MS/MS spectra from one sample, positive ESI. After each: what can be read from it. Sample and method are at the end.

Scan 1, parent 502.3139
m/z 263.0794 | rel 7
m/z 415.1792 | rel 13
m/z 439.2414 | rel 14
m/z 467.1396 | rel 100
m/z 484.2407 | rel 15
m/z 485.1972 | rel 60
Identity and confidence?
The ion is C29H44NO6+. A better scan would help confirm this. Some main peaks are unassigned, so the spectrum may be mixed. Eluted at 10.0 min.

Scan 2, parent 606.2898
m/z 95.0853 | rel 8 | id C7H11+
m/z 97.1009 | rel 4 | id C7H13+
m/z 109.1008 | rel 5 | id C8H13+
m/z 113.0594 | rel 100 | id C6H9O2+
m/z 133.0643 | rel 5 | id C9H9O+
m/z 135.0799 | rel 9 | id C9H11O+
m/z 173.0954 | rel 26 | id C12H13O+
m/z 209.1165 | rel 33 | id C12H17O3+
Best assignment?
Likely formula C31H40O11 ([M+NH4]+, ion C31H44NO11+). Likely class: Benzene and substituted derivatives. Estimated probability 0.80. Eluted at 9.1 min.

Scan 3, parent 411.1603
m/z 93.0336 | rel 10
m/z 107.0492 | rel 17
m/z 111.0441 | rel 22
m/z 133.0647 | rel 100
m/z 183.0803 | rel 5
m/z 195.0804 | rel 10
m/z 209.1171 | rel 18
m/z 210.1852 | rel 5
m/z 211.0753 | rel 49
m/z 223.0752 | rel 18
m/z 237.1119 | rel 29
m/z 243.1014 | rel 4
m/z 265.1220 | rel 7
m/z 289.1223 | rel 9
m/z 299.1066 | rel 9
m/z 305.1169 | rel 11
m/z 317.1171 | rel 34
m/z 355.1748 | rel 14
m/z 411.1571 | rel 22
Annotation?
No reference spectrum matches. Formula candidates: C24H27O4S+ (90% of fragment height). Low-mass fragments fit 111.0441 C6H7O2+, 107.0492 C7H7O+, 93.0336 C6H5O+. Eluted at 9.4 min.

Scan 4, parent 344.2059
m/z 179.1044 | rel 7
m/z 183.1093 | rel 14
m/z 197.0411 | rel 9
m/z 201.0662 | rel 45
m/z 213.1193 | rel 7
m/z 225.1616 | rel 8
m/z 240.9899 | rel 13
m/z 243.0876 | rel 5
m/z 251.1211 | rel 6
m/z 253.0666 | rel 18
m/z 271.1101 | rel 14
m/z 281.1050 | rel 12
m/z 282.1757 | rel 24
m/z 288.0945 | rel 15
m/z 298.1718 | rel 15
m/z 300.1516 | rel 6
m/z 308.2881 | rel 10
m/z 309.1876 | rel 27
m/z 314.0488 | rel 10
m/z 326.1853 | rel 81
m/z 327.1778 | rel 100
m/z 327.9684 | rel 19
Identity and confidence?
Ion formula probably C17H30NO6+. A better scan would help confirm this. Some main peaks are unassigned, so the spectrum may be mixed. Eluted at 9.3 min.

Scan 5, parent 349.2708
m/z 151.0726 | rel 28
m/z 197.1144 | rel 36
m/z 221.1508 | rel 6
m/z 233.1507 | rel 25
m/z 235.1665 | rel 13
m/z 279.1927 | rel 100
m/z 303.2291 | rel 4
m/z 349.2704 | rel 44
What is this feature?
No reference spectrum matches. No formula scored well. Eluted at 9.4 min.

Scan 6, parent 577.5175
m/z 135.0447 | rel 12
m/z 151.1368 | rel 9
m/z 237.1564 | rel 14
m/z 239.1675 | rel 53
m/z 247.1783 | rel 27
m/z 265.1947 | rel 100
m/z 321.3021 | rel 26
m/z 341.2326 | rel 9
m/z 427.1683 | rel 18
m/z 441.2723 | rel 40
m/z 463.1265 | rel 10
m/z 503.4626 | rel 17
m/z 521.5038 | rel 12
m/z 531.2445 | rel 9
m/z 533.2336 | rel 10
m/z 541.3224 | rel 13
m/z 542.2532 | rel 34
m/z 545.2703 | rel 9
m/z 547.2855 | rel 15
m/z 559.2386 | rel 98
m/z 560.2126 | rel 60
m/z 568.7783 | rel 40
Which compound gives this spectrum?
The ion is C37H69O4+. A better scan would help confirm this. Eluted at 9.6 min.

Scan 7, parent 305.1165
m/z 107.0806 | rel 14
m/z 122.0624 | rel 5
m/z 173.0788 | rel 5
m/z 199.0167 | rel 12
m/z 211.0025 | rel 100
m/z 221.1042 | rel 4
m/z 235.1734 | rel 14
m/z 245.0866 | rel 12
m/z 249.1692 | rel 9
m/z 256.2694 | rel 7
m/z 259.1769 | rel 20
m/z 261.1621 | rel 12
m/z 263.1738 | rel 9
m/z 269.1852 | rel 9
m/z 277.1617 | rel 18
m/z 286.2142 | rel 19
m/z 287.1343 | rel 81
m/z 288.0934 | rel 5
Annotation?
The ion is C20H17O3+. A better scan would help confirm this. Some main peaks are unassigned, so the spectrum may be mixed. Eluted at 9.2 min.

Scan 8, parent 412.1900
m/z 107.0490 | rel 19 | id C7H7O+
m/z 111.0439 | rel 25 | id C6H7O2+
m/z 112.0473 | rel 9
m/z 133.0645 | rel 100 | id C9H9O+
m/z 134.0678 | rel 54
m/z 199.0744 | rel 5 | id C13H11O2+
m/z 211.0751 | rel 26 | id C14H11O2+
m/z 212.0780 | rel 12
m/z 213.0908 | rel 6 | id C14H13O2+ loss of C7H18ClNO3
m/z 223.0736 | rel 5 | id C9H16ClO4+ loss of C12H15NO
m/z 243.1003 | rel 5 | id C9H20ClO5+ loss of C12H11N
m/z 245.1505 | rel 24
m/z 305.1164 | rel 7
m/z 306.1195 | rel 6
m/z 307.1875 | rel 5
m/z 317.1164 | rel 31 | id C18H20ClNO2+•
m/z 318.1205 | rel 25 | id C15H23ClO5+•
m/z 365.2288 | rel 4
m/z 394.0822 | rel 9
Annotation?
Ion formula probably C21H31ClNO5+. A better scan would help confirm this. Estimated probability 0.69. Eluted at 9.0 min.

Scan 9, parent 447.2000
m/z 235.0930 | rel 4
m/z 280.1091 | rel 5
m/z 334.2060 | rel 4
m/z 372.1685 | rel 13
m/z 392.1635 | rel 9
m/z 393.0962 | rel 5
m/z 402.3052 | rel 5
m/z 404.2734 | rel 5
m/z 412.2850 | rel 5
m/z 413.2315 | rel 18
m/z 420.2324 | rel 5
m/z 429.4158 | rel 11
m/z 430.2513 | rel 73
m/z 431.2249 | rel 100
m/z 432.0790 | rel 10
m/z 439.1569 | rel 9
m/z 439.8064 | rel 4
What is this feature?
The ion is C24H31O8+. A better scan would help confirm this. Some main peaks are unassigned, so the spectrum may be mixed. Eluted at 9.8 min.

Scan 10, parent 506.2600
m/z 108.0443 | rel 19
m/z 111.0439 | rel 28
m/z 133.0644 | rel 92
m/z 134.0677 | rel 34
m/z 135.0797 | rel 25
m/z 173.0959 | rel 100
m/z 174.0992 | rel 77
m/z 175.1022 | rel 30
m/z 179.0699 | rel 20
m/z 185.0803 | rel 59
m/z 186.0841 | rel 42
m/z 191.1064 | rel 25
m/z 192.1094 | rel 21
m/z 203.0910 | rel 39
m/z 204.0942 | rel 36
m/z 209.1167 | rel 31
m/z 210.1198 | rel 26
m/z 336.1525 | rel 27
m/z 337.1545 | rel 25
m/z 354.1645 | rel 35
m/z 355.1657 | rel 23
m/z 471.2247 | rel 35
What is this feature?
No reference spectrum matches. No formula scored well. Losses from the precursor: H2O + NH3 to 471.2247. Low-mass fragments fit 108.0443 C6H6NO+. Eluted at 9.5 min.

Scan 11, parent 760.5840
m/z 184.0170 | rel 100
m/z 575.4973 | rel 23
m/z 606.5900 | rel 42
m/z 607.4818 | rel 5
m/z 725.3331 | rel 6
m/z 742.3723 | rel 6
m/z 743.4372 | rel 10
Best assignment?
The ion is C42H83NO8P+. A better scan would help confirm this. Eluted at 9.2 min.

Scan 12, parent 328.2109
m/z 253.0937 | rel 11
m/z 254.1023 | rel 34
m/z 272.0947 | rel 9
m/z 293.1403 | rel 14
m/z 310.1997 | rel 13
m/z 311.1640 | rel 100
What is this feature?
Ion formula probably C17H30NO5+. A better scan would help confirm this. Some main peaks are unassigned, so the spectrum may be mixed. Eluted at 9.0 min.

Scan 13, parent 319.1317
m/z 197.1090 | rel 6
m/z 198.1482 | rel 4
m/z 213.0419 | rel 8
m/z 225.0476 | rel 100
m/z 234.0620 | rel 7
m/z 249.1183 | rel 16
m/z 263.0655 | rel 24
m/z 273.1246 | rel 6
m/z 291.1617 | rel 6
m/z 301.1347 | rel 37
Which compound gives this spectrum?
Ion formula probably C21H19O3+. A better scan would help confirm this. Some main peaks are unassigned, so the spectrum may be mixed. Eluted at 9.8 min.

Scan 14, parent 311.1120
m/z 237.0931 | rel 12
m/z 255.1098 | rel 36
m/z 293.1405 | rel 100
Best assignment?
The ion is C15H19O7+. A better scan would help confirm this. Some main peaks are unassigned, so the spectrum may be mixed. Eluted at 9.3 min.

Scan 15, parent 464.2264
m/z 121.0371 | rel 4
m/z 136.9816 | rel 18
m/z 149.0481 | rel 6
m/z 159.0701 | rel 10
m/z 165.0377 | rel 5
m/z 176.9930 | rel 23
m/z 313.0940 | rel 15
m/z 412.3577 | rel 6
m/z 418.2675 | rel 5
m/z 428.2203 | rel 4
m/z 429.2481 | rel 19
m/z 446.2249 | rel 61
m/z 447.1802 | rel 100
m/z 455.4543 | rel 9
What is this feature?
Ion formula probably C24H34NO8+. A better scan would help confirm this. Some main peaks are unassigned, so the spectrum may be mixed. Eluted at 9.0 min.

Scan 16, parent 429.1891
m/z 133.0078 | rel 12
m/z 279.1009 | rel 100 | id C18H15O3+ loss of C6H14O4
m/z 411.1570 | rel 75
What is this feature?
Ion formula probably C24H29O7+. A better scan would help confirm this. Estimated probability 0.75. Eluted at 9.7 min.

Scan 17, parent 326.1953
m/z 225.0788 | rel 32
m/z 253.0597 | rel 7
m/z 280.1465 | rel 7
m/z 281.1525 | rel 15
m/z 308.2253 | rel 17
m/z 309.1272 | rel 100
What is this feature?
The ion is C17H28NO5+. A better scan would help confirm this. Some main peaks are unassigned, so the spectrum may be mixed. Eluted at 9.9 min.

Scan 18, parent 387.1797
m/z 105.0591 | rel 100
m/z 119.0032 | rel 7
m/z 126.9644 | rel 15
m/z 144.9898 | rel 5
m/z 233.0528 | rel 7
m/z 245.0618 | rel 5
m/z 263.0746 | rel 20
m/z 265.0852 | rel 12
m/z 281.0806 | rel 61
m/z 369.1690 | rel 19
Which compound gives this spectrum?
Ion formula probably C22H27O6+. A better scan would help confirm this. Some main peaks are unassigned, so the spectrum may be mixed. Eluted at 9.4 min.

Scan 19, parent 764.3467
m/z 101.0230 | rel 10 | id C4H5O3+
m/z 113.0594 | rel 100 | id C6H9O2+
m/z 133.0642 | rel 4 | id C9H9O+
m/z 135.0800 | rel 9 | id C9H11O+
m/z 159.0645 | rel 12 | id C7H11O4+
m/z 173.0956 | rel 45 | id C12H13O+
m/z 175.0592 | rel 4 | id C7H11O5+
m/z 184.0727 | rel 27 | id C9H12O4+•
m/z 185.0768 | rel 4
m/z 191.1061 | rel 8 | id C12H15O2+
m/z 209.1165 | rel 6 | id C12H17O3+
m/z 233.1008 | rel 5 | id C10H17O6+
m/z 305.1511 | rel 7
m/z 605.5481 | rel 9
Identity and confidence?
Likely formula C38H50O15 ([M+NH4]+, ion C38H54NO15+). Estimated probability 0.73. Eluted at 9.5 min.

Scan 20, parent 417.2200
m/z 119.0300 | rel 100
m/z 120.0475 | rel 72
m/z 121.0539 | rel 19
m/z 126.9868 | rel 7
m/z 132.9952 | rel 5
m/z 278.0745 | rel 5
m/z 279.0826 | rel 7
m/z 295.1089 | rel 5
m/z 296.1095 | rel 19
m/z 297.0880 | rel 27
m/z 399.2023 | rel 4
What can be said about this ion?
Ion formula probably C23H33N2O3S+. A better scan would help confirm this. Some main peaks are unassigned, so the spectrum may be mixed. Eluted at 10.0 min.

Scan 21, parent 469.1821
m/z 107.0489 | rel 1 | id C7H7O+
m/z 111.0439 | rel 1 | id C6H7O2+
m/z 121.0279 | rel 1 | id C7H5O2+
m/z 133.0646 | rel 11 | id C9H9O+
m/z 149.0228 | rel 1 | id C8H5O3+
m/z 211.0753 | rel 1 | id C14H11O2+
m/z 226.1795 | rel 1
m/z 241.0861 | rel 2 | id C15H13O3+
m/z 264.1239 | rel 1
m/z 297.1322 | rel 1 | id C15H21O6+ loss of C9H9NaO2
m/z 301.1035 | rel 3 | id C15H18NaO5+ loss of C9H12O3
m/z 319.1150 | rel 16 | id C15H20NaO6+ loss of C9H10O2
m/z 375.1207 | rel 1
m/z 423.1772 | rel 1 | id C23H28NaO6+ loss of CH2O2
m/z 433.2868 | rel 1
m/z 433.3419 | rel 1
m/z 434.3221 | rel 1
m/z 451.1730 | rel 4 | id C24H28NaO7+ loss of H2O
m/z 452.1804 | rel 2 | id C24H29NaO7+•
m/z 469.1830 | rel 100 | id precursor
Annotation?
Ion formula probably C24H30NaO8+. A better scan would help confirm this. Estimated probability 0.75. Eluted at 9.0 min.

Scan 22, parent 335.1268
m/z 105.0697 | rel 12 | id C8H9+
m/z 107.0490 | rel 18 | id C7H7O+
m/z 111.0438 | rel 10 | id C6H7O2+
m/z 121.0281 | rel 18 | id C7H5O2+
m/z 133.0644 | rel 100 | id C9H9O+
m/z 135.0435 | rel 5 | id C8H7O2+
m/z 149.0230 | rel 15 | id C8H5O3+ loss of C13H14O
m/z 151.0723 | rel 6
m/z 211.0748 | rel 7 | id C14H11O2+ loss of C7H8O2
m/z 212.0782 | rel 12
m/z 213.0909 | rel 12 | id C14H13O2+ loss of C7H6O2
m/z 233.0778 | rel 7
m/z 233.1501 | rel 7
m/z 241.0488 | rel 12 | id C14H9O4+ loss of C7H10
m/z 241.0854 | rel 94 | id C15H13O3+ loss of C6H6O
m/z 250.0800 | rel 6
m/z 265.1400 | rel 13
m/z 265.1765 | rel 46
m/z 289.2134 | rel 9
m/z 299.1223 | rel 17
m/z 317.0800 | rel 37
m/z 317.1522 | rel 6
Identity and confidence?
Ion formula probably C21H19O4+. Estimated probability 0.59. Eluted at 9.3 min.

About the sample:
Source: Homo sapiens
Instrument: LTQ Orbitrap Velos
Preparation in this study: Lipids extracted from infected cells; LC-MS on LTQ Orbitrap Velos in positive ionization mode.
Sample: material: cells; treatment: icSARS-CoV infection; dose: MOI 5; strain: 2B4; method: lipidomics, positive ionization, LTQ Orbitrap Velos; time: 72 h post-infection
Title: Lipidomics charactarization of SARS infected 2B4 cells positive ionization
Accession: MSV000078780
